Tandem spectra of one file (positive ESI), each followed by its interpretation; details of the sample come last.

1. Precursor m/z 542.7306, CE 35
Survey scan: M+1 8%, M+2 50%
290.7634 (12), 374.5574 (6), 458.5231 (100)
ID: Reads as inorganic or metal-containing ion. A better scan would help confirm this. Confidence 0.78. Retention time: 640 s.

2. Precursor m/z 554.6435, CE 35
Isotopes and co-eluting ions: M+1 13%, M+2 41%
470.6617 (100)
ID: Reads as inorganic or metal-containing ion. Confidence 0.65. Retention time: 660 s.

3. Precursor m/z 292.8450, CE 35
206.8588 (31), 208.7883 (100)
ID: Reads as inorganic or metal-containing ion. A better scan would help confirm this. Confidence 0.78. Retention time: 649 s.

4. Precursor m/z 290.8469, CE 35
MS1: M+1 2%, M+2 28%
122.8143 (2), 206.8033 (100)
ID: Reads as inorganic or metal-containing ion. A better scan would help confirm this. Confidence 0.78. Retention time: 659 s.

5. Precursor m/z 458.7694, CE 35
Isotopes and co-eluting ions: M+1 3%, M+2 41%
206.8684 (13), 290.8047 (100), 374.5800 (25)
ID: Reads as inorganic or metal-containing ion. A better scan would help confirm this. Confidence 0.78. Retention time: 639 s.

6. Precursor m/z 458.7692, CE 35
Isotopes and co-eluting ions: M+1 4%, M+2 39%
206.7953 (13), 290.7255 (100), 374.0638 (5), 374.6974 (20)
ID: Reads as inorganic or metal-containing ion. Confidence 0.65. Retention time: 640 s.

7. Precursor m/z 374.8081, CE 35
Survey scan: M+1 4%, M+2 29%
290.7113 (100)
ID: Reads as inorganic or metal-containing ion. A better scan would help confirm this. Confidence 0.78. Retention time: 663 s.

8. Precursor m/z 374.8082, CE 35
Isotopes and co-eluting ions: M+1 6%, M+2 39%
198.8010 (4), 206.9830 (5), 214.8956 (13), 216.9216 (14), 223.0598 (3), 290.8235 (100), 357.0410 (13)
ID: Reads as inorganic or metal-containing ion. Confidence 0.65. Retention time: 661 s.

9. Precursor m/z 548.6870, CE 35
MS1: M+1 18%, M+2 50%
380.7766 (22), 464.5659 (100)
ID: Reads as inorganic or metal-containing ion. Confidence 0.65. Retention time: 658 s.

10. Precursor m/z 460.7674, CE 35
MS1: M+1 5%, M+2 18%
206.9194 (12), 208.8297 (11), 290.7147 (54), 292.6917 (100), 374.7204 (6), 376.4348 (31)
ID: Reads as inorganic or metal-containing ion. Confidence 0.65. Retention time: 647 s.

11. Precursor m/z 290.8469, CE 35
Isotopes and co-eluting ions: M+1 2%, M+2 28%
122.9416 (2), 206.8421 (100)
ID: Reads as inorganic or metal-containing ion. Confidence 0.80. Retention time: 663 s.

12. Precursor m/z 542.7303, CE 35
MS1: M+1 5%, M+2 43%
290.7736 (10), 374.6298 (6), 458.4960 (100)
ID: Reads as inorganic or metal-containing ion. A better scan would help confirm this. Confidence 0.78. Retention time: 639 s.

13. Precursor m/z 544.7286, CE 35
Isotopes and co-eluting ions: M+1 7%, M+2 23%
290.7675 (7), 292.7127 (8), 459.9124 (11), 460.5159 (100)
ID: Reads as inorganic or metal-containing ion. Confidence 0.65. Retention time: 645 s.

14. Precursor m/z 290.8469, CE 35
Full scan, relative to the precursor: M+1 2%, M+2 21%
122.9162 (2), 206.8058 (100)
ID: Reads as inorganic or metal-containing ion. A better scan would help confirm this. Confidence 0.78. Retention time: 661 s.

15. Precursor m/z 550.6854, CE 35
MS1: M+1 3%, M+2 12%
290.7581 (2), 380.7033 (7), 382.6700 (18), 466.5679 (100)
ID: Reads as inorganic or metal-containing ion. Confidence 0.65. Retention time: 658 s.

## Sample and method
Listed for the study as a whole: Petroselinum crispum, blank sample
Mass spectrometer: LTQ-FT (Thermo Fisher Scientific)
This injection: cultivar: Paramount; treatment: greenhouse grown; organism: Petroselinum crispum; tissue: shoot
Title: LC-MS analysis of parsley
Accession: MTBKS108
